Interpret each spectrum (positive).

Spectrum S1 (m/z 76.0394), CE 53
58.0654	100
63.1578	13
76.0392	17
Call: The ion is C2H6NO2+. This scan alone may not settle the call. Much of the strong signal is not assigned to this ion. RT 23.9 min.

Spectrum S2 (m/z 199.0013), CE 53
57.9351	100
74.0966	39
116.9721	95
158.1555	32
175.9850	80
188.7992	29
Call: Likely inorganic or metal-containing ion. Confidence 0.80. RT 23.9 min.

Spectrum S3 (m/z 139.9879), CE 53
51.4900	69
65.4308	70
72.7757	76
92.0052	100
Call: Likely inorganic or metal-containing ion. This scan alone may not settle the call. Confidence 0.78. RT 23.9 min.

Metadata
Acquired on: Thermo Q Exactive Orbitrap
Study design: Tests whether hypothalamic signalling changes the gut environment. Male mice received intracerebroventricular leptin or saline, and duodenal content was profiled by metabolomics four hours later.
Run type: pooled QC
This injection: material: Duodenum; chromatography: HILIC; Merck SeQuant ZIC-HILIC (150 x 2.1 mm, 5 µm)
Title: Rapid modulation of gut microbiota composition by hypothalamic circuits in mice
